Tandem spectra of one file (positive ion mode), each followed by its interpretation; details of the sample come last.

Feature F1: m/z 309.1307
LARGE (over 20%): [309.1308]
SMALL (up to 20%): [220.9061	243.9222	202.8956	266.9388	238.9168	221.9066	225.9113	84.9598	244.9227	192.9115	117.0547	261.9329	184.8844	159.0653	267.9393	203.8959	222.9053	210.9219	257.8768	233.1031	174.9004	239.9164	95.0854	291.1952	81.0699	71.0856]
Ion formula probably C14H22NaO6+. The call may need more than this one scan. Retention time: 736 s.

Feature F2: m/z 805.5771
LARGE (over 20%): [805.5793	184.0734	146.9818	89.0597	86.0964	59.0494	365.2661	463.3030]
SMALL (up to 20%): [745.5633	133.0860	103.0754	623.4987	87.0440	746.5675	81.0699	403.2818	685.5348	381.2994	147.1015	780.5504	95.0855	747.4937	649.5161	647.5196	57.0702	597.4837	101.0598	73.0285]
Fragments with one fitting formula: 147.1015 C7H15O3+, 133.0860 C6H13O3+, 103.0754 C5H11O2+, 101.0598 C5H9O2+, 95.0855 C7H11+, 89.0597 C4H9O2+, 87.0440 C4H7O2+, 86.0964 C5H12N+, 81.0699 C6H9+, 73.0285 C3H5O2+, 59.0494 C3H7O+, 57.0702 C4H9+. Commonly read as 133.0860 (polyethylene glycol unit), 89.0597 (polyethylene glycol unit), though other structures fit. Retention time: 676 s.

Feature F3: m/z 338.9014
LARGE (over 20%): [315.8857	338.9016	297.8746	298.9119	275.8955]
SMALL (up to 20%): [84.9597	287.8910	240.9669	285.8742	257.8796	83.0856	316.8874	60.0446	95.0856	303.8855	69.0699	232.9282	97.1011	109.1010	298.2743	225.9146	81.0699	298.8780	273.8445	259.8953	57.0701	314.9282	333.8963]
Reads as inorganic or metal-containing ion. Estimated probability 0.80. Retention time: 742 s.

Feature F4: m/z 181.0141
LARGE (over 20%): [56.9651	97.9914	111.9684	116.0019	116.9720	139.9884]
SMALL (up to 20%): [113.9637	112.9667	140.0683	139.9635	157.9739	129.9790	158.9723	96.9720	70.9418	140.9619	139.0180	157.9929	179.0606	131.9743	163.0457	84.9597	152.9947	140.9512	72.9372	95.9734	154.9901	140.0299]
Reads as inorganic or metal-containing ion. Estimated probability 0.80. Retention time: 743 s.

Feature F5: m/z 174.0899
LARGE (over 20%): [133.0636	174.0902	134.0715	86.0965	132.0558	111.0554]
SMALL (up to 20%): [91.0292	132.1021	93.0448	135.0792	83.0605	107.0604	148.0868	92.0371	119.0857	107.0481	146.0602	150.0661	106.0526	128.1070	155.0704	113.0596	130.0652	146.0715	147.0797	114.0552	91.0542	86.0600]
Fragments with one fitting formula: 134.0715 C7H8N3+, 132.0558 C7H6N3+, 107.0604 C6H7N2+, 86.0965 C5H12N+. Commonly read as 86.0965 (leucine or isoleucine immonium), though other structures fit. Retention time: 693 s.

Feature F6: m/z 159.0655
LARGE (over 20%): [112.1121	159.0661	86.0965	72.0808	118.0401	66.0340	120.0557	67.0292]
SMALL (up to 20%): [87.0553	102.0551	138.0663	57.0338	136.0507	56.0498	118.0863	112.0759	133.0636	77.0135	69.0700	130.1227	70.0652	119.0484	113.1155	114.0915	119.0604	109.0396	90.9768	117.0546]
Fragments with one fitting formula: 120.0557 C6H6N3+, 118.0401 C6H4N3+, 102.0551 C4H8NO2+, 87.0553 C3H7N2O+, 69.0700 C5H9+, 67.0292 C3H3N2+, 66.0340 C4H4N+, 57.0338 C3H5O+, 56.0498 C3H6N+. Retention time: 706 s.

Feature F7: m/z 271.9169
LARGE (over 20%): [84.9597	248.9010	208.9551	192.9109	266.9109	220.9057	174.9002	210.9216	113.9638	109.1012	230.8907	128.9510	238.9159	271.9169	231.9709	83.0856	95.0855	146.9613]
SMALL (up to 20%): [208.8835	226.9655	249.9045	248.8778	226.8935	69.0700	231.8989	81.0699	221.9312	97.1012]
Reads as inorganic or metal-containing ion. Estimated probability 0.80. Retention time: 745 s.

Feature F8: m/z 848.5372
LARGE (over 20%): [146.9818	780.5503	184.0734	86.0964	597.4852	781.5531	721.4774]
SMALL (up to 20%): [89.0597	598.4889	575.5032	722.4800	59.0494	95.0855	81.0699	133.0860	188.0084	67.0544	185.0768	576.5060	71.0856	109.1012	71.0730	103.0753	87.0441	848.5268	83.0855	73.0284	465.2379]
Fragments with one fitting formula: 133.0860 C6H13O3+, 95.0855 C7H11+, 89.0597 C4H9O2+, 86.0964 C5H12N+, 81.0699 C6H9+, 59.0494 C3H7O+. Retention time: 721 s.

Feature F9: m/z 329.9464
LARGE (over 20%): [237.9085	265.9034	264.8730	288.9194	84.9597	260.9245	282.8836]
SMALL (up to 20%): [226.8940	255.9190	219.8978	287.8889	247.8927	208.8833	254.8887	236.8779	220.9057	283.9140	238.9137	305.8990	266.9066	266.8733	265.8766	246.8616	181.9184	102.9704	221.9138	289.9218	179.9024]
Reads as inorganic or metal-containing ion. Estimated probability 0.80. Retention time: 744 s.

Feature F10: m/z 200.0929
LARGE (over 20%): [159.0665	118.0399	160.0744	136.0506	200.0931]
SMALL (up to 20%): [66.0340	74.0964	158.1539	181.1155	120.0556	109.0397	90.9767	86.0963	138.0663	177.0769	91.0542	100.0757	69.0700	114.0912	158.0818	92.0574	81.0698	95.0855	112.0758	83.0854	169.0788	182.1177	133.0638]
Ion formula probably C10H10N5+. Estimated probability 0.79. Retention time: 680 s.
Assigned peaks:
  m/z 66.0340 C4H4N+
  m/z 91.0542 C7H7+
  m/z 118.0399 C6H4N3+ loss of C4H6N2
  m/z 120.0556 C6H6N3+ loss of C4H4N2
  m/z 159.0665 C8H7N4+ loss of C2H3N
  m/z 160.0744 C8H8N4+•
  m/z 200.0931 C10H10N5+ (precursor)

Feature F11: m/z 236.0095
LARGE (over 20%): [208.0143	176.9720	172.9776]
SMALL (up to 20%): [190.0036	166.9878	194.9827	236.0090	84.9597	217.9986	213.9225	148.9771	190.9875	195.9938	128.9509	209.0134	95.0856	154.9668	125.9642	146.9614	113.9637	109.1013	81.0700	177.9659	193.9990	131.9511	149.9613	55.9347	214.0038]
Precursor loses H2O to 217.9986, CO to 208.0143, CH2O2 to 190.0036. Retention time: 745 s.

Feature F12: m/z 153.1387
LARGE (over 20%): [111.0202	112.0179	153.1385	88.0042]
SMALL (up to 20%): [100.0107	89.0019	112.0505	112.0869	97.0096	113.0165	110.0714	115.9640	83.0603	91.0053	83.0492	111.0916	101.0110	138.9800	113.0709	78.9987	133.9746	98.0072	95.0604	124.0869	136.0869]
Composition C9H17N2+; not identified further. Another ion of the same compound would help confirm this. Much of the strong signal is not assigned to this ion. Retention time: 720 s.

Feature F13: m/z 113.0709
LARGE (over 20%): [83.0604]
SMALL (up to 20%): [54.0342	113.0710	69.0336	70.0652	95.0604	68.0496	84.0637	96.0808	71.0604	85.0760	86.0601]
Ion C5H9N2O+, likely [M+H]+ of C5H8N2O; structure open. Estimated probability 0.75. Retention time: 718 s.
Assigned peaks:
  m/z 54.0342 C3H4N+ loss of C2H5NO
  m/z 68.0496 C4H6N+ loss of CH3NO
  m/z 69.0336 C4H5O+ loss of CH4N2
  m/z 70.0652 C4H8N+ loss of HNCO
  m/z 83.0604 C4H7N2+ loss of CH2O
  m/z 95.0604 C5H7N2+ loss of H2O
  m/z 113.0710 C5H9N2O+ (precursor)

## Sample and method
Species: Baboon
MS platform: Q Exactive
Study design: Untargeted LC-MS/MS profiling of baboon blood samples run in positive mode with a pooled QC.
Preparation in this study: Polar C18 column, positive polarity, Q Exactive Plus, data-dependent MS2.
Method: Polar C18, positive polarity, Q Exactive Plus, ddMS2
Material: blood
Dataset: UTEP Baboon Blood Polar-C18 Positive-Polarity QExactivePlus ddMS2
